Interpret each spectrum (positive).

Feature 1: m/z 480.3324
69.9327(60)
288.2689(126) = C20H34N+
290.2066(69)
316.2625(795) = C21H34NO+
378.2239(108)
480.3325(999) = precursor
Call: Best ion formula, uncertain: C27H46NO6+. Estimated probability 0.80. Elutes at 285 s.

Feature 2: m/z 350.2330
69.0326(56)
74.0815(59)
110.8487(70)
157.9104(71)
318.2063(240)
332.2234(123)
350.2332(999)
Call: Ion formula C20H32NO4+; adduct and structure open. Elutes at 230 s.

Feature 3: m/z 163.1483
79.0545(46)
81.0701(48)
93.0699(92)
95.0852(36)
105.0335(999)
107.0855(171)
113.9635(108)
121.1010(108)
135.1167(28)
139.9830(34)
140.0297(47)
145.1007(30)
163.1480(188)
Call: Ion formula C12H19+; adduct and structure open. May be an in-source fragment. Much of the strong signal is not assigned to this ion. Elutes at 260 s.

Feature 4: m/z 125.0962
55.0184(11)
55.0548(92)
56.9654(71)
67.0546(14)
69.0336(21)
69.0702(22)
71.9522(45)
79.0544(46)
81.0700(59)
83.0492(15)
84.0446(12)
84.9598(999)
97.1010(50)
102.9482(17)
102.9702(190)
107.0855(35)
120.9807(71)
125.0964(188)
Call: Likely formula C8H12O ([M+H]+, ion C8H13O+). Much of the strong signal is not assigned to this ion. Elutes at 194 s.

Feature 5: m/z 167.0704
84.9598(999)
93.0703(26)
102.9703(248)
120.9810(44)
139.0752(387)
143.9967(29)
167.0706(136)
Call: Best ion formula, uncertain: C9H11O3+. Much of the strong signal is not assigned to this ion. Elutes at 217 s.

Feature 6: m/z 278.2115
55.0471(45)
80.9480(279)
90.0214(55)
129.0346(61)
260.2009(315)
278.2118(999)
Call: Likely formula C17H27NO2 ([M+H]+, ion C17H28NO2+). Elutes at 227 s.

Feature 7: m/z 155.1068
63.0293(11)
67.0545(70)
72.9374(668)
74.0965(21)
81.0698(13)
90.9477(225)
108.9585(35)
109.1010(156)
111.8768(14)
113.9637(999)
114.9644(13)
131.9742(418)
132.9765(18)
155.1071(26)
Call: Best ion formula, uncertain: C9H15O2+. The call may need more than this one scan. Much of the strong signal is not assigned to this ion. Elutes at 191 s.

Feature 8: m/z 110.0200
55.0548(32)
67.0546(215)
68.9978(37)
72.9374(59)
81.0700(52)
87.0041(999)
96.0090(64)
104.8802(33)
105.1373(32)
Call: No confident formula. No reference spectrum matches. Elutes at 292 s.

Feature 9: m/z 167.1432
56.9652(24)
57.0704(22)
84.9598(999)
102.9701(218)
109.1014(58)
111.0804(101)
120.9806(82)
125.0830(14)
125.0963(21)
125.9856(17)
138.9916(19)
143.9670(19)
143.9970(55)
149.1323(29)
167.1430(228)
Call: Ion formula C11H19O+; adduct and structure open. A better scan would help confirm this. Much of the strong signal is not assigned to this ion. Elutes at 287 s.

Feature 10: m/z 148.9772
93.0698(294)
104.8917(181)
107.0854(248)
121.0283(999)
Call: Likely iron adduct ion: FeC2H7NO3+. A better scan would help confirm this. Estimated probability 0.92. Elutes at 307 s.

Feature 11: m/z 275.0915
66.9624(59)
87.0352(60)
121.0647(617) = C8H9O+
149.0599(999) = C9H9O2+
181.0495(104) = C9H9O4+
229.0860(101) = C14H13O3+
267.9710(68)
Call: [M+H]+ of C15H14O5; a weak lead is 5'-Hydroxy-O-desmethylangolensin, CC(C(=O)c1cc(O)c(O)cc1O)c1ccc(O)cc1 or something close to it. Class: Stilbenes. Estimated probability 0.51. Elutes at 208 s.
Candidates for C15H14O5 [M+H]+, with the chance of each: 6'-Hydroxy-O-desmethylangolensin, CC(C(=O)c1c(O)cc(O)cc1O)c1ccc(O)cc1 0.27 | 3'-Hydroxy-O-desmethylangolensin, CC(C(=O)c1ccc(O)c(O)c1O)c1ccc(O)cc1 0.17 | 5'-Hydroxy-O-desmethylangolensin, CC(C(=O)c1cc(O)c(O)cc1O)c1ccc(O)cc1 0.14 | 2,5-dihydroxy-4-[1-(4-hydroxyphenyl)ethyl]benzoic acid, CC(c1ccc(O)cc1)c1cc(O)c(C(=O)O)cc1O 0.04 | something else 0.38

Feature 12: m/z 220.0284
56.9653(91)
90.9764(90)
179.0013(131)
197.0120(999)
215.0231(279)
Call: Likely metal adduct ion. Estimated probability 0.87. Elutes at 178 s.

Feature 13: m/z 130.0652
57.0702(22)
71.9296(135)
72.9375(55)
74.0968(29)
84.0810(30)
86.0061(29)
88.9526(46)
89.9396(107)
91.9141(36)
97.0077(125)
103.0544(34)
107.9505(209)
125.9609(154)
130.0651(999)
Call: Best ion formula, uncertain: C9H8N+. Elutes at 177 s.

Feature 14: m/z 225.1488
51.0249(59)
95.0858(170) = C7H11+
147.1169(87) = C11H15+
174.8047(70)
183.1382(112) = C11H19O2+
225.1488(999) = precursor
Call: Likely formula C13H20O3 ([M+H]+, ion C13H21O3+). Estimated probability 0.74. Elutes at 226 s.
Candidates, with the chance of each: CC(=O)OCC1OC12C1CCC(C1)C2(C)C as [M+H]+ 0.12 | Speciosin S, CC(=O)OCC(C)=CCC1CC(O)CCC1O as [M+H-H2O]+ 0.04 | something else 0.84

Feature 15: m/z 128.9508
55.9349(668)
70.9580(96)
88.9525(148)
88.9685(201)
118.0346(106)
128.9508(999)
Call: Likely inorganic or metal-containing ion. Estimated probability 0.65. Elutes at 241 s.

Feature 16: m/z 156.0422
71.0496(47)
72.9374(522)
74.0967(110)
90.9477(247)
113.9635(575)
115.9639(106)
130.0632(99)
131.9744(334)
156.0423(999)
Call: No confident formula. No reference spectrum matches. Elutes at 184 s.

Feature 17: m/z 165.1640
67.0545(177) = C5H7+
72.9375(36)
81.0701(478) = C6H9+
83.0603(33)
83.9298(53)
95.0855(746) = C7H11+
101.0609(24)
107.0605(38)
109.1011(499) = C8H13+
115.9642(146)
116.9714(34)
123.0440(42)
123.1168(178) = C9H15+
124.0871(105)
142.9669(999)
148.0869(28)
165.1631(178) = precursor
Call: Best ion formula, uncertain: C12H21+. Estimated probability 0.62. Elutes at 307 s.

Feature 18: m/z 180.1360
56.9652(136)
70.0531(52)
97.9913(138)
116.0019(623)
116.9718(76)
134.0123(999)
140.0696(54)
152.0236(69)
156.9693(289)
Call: Ion formula C9H19NNaO+; adduct and structure open. Another ion of the same compound would help confirm this. Much of the strong signal is not assigned to this ion. Elutes at 276 s.

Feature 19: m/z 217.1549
55.0547(62) = C4H7+
60.0448(461) = C2H6NO+
61.0402(70)
71.0858(341) = C5H11+
74.0602(101) = C3H8NO+
80.9480(103)
81.0701(54) = C6H9+
85.0398(722) = C3H5N2O+
87.0553(327) = C3H7N2O+
99.0803(283) = C6H11O+
107.0856(96) = C8H11+
114.1277(385) = C7H16N+
124.1115(70) = C8H14N+
125.0964(109) = C8H13O+
126.9869(56)
142.1227(697) = C8H16NO+
157.1221(258) = C9H17O2+
217.1545(999) = precursor
Call: Likely formula C10H20N2O3 ([M+H]+, ion C10H21N2O3+). Estimated probability 0.87. Elutes at 179 s.

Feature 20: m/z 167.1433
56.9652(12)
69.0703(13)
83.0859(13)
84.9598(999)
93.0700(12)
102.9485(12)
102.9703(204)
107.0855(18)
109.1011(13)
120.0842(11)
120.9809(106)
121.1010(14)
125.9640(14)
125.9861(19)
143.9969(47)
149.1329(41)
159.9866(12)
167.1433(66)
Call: Best ion formula, uncertain: C11H19O+. Another ion of the same compound would help confirm this. Much of the strong signal is not assigned to this ion. Elutes at 254 s.

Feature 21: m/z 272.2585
55.9548(40)
58.0655(68) = C3H8N+
67.0371(43)
84.9600(54)
86.0603(83) = C4H8NO+
86.9641(50)
100.0756(113) = C5H10NO+
102.1359(54)
104.0712(75) = C4H10NO2+
148.1509(51)
234.2860(58)
254.2477(999) = C16H32NO+
272.2578(867) = precursor
Call: Likely formula C16H33NO2 ([M+H]+, ion C16H34NO2+). Estimated probability 0.77. Elutes at 308 s.
Candidates for C16H33NO2 [M+H]+, with the chance of each: CCCCCCCCCCCCN1CCOC(O)C1 (in silico) 0.11 | something else 0.89

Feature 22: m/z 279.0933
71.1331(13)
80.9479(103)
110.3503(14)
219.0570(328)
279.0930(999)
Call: Best ion formula, uncertain: C18H16OP+. Elutes at 285 s.

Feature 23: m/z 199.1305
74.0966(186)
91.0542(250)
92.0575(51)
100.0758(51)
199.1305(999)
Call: Best ion formula, uncertain: C14H16N+. The selected precursor is its M+1 isotope peak. Elutes at 165 s.

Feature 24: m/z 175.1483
67.0546(30) = C5H7+
72.9819(22)
81.0700(171) = C6H9+
91.0544(45) = C7H7+
92.8999(24)
93.0699(181) = C7H9+
95.0854(121) = C7H11+
95.1207(21)
105.0699(105) = C8H9+
107.0855(33) = C8H11+
119.0854(171) = C9H11+
133.1011(177) = C10H13+
133.9265(28)
147.1167(106) = C11H15+
151.9382(183)
175.1481(999) = precursor
Call: Ion formula C13H19+; adduct and structure open. Estimated probability 1.00. Elutes at 307 s.

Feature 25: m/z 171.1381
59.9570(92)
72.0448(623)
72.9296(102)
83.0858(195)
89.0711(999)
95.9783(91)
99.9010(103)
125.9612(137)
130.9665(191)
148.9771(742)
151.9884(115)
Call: Ion formula C10H19O2+; adduct and structure open. A better scan would help confirm this. Much of the strong signal is not assigned to this ion. Elutes at 227 s.

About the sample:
Sample origin: Mus musculus
Acquired on: Q Exactive
Strain: C57BL/6N
Material: blood plasma
Treatment: vehicle (borate-buffered saline)
Method: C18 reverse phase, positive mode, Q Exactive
Time: day 64
Social defeat: yes
Latitude and longitude as deposited: 40.10 N, 107.25 W
Setting: normal light:dark cycle
Title: ONR Primary - plasma
Repository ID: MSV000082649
